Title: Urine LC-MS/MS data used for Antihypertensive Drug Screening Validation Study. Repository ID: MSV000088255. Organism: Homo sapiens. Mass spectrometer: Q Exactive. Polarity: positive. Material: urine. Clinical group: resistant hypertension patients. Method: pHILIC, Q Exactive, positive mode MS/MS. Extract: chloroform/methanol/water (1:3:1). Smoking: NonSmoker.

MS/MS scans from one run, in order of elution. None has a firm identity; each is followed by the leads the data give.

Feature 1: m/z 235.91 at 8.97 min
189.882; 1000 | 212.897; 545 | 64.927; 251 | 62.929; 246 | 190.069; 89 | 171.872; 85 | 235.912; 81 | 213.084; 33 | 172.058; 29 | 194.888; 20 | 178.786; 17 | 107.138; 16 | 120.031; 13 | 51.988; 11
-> Reads as inorganic or metal-containing ion. Estimated probability 0.80.

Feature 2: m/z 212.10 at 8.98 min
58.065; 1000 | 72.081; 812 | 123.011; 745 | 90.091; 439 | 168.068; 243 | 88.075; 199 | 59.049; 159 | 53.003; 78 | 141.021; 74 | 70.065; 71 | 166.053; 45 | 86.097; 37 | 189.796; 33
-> By mass alone: 90.091 C4H12NO+, 88.075 C4H10NO+, 72.081 C4H10N+, 70.065 C4H8N+, 59.049 C3H7O+, 58.065 C3H8N+.

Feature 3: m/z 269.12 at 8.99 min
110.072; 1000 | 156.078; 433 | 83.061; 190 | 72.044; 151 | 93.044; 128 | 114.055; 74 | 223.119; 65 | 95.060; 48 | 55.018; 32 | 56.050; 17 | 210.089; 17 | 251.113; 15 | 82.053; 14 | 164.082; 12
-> By mass alone: 110.072 C5H8N3+.

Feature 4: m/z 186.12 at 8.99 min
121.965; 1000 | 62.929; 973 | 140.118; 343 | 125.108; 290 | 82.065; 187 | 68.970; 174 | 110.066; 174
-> By mass alone: 125.108 C7H13N2+.

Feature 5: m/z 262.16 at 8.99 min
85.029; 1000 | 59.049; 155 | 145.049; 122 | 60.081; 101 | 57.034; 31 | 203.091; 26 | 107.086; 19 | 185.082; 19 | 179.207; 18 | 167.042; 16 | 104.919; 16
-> By mass alone: 85.029 C4H5O2+, 60.081 C3H10N+, 59.049 C3H7O+.

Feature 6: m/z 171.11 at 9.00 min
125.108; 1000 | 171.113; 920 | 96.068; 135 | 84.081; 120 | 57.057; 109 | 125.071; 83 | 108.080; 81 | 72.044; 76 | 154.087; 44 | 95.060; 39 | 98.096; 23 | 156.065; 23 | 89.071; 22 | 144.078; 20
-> By mass alone: 125.071 C6H9N2O+.

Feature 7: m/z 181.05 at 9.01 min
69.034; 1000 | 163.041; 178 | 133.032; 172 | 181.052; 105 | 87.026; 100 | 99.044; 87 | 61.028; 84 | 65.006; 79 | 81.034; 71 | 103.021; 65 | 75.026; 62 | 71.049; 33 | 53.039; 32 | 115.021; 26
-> By mass alone: 99.044 C5H7O2+, 81.034 C5H5O+, 69.034 C4H5O+, 61.028 C2H5O2+.

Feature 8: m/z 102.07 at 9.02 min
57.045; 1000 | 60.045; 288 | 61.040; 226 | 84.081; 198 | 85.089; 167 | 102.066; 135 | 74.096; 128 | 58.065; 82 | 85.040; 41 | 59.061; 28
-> Unknown.

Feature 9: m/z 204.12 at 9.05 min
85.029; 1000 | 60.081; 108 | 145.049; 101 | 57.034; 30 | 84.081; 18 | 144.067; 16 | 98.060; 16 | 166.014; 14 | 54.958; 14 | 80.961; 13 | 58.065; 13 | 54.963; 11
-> By mass alone: 60.081 C3H10N+.

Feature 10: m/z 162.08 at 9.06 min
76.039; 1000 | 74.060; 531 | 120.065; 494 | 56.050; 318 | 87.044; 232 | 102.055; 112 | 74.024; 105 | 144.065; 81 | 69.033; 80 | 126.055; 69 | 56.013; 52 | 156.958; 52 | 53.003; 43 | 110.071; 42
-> By mass alone: 56.050 C3H6N+.

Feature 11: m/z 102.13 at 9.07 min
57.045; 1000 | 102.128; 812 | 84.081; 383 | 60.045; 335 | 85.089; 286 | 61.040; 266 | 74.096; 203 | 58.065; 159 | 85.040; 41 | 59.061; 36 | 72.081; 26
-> By mass alone: 58.065 C3H8N+.

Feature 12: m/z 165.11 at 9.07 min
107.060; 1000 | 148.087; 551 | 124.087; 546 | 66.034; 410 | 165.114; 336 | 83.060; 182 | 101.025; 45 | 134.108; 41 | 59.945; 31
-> By mass alone: 83.060 C4H7N2+.

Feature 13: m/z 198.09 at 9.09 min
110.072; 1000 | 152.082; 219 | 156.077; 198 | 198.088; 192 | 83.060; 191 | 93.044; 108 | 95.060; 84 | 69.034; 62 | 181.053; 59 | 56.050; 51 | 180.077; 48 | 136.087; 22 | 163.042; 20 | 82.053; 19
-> By mass alone: 69.034 C4H5O+, 56.050 C3H6N+.

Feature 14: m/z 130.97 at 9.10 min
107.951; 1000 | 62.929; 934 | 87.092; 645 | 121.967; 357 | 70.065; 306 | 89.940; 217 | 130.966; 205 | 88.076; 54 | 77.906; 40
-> Reads as inorganic or metal-containing ion. Estimated probability 0.80.

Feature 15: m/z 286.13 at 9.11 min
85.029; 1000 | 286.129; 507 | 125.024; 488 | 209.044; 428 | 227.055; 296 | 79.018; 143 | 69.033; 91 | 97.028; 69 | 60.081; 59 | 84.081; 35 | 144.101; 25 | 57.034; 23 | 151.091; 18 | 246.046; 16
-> By mass alone: 125.024 C6H5O3+, 97.028 C5H5O2+, 85.029 C4H5O2+, 79.018 C5H3O+, 69.033 C4H5O+, 60.081 C3H10N+.

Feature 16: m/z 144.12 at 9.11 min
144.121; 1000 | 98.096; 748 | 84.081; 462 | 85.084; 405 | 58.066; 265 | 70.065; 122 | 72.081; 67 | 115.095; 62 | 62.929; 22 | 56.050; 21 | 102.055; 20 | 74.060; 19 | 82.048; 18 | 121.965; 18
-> Unknown.

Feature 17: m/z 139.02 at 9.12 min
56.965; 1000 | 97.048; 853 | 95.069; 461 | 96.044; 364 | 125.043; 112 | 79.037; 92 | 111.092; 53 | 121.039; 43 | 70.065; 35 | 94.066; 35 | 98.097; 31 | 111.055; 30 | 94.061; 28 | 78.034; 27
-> Not annotated.

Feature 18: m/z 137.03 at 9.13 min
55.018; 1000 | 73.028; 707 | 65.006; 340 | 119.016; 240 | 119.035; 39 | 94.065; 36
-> Not annotated.

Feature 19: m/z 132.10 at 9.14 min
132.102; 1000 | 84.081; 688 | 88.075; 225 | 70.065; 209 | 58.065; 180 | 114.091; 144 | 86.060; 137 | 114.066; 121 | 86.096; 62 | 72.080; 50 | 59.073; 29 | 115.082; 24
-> By mass alone: 114.091 C6H12NO+, 88.075 C4H10NO+, 86.096 C5H12N+, 86.060 C4H8NO+, 72.080 C4H10N+, 70.065 C4H8N+, 58.065 C3H8N+.

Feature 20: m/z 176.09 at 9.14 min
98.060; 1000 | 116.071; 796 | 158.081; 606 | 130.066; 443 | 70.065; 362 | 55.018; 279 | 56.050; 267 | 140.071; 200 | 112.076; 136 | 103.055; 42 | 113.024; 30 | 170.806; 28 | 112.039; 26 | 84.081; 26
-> By mass alone: 158.081 C7H12NO3+, 112.076 C6H10NO+, 98.060 C5H8NO+, 70.065 C4H8N+.

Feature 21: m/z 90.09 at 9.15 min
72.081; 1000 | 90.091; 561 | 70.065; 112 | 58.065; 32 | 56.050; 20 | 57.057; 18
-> By mass alone: 72.081 C4H10N+.

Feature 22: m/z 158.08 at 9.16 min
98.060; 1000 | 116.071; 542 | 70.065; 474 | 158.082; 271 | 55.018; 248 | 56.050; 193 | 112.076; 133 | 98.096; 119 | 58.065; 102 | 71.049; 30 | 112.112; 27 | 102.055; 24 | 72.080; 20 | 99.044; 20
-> By mass alone: 116.071 C5H10NO2+, 112.076 C6H10NO+, 98.096 C6H12N+, 98.060 C5H8NO+, 70.065 C4H8N+, 58.065 C3H8N+, 56.050 C3H6N+, 55.018 C3H3O+.

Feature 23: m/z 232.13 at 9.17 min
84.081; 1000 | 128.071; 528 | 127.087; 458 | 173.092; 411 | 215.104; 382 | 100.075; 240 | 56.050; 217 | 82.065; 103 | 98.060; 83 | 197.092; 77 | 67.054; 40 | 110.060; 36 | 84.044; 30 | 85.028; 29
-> By mass alone: 173.092 C7H13N2O3+, 128.071 C6H10NO2+, 127.087 C6H11N2O+, 98.060 C5H8NO+, 84.081 C5H10N+, 82.065 C5H8N+, 56.050 C3H6N+.

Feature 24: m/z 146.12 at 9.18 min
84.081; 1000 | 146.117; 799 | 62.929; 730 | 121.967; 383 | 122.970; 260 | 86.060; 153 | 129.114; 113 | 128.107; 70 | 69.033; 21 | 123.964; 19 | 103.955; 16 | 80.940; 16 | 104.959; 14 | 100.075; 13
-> Not annotated.

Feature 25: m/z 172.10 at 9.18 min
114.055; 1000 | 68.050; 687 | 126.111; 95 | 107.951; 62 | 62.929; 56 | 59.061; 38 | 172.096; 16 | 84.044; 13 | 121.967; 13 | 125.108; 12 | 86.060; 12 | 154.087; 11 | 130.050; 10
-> No annotation.

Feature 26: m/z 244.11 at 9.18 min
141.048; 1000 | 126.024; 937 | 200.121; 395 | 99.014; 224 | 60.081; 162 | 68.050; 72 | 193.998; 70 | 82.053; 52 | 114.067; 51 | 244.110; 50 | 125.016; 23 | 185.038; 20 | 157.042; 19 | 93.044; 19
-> By mass alone: 68.050 C4H6N+, 60.081 C3H10N+.

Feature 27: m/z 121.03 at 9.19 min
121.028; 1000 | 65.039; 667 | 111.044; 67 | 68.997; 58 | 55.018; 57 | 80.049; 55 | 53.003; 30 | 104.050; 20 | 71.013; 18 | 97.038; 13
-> By mass alone: 65.039 C5H5+, 55.018 C3H3O+.

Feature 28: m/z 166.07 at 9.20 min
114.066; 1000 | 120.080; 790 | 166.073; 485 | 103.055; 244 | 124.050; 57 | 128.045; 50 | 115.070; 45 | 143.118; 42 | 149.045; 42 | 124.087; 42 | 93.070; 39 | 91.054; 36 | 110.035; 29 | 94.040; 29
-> By mass alone: 114.066 C4H8N3O+, 103.055 C8H7+.

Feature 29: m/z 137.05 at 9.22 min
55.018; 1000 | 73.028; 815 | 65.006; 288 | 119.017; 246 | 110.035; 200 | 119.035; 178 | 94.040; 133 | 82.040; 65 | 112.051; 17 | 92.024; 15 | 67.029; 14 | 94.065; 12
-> No annotation.
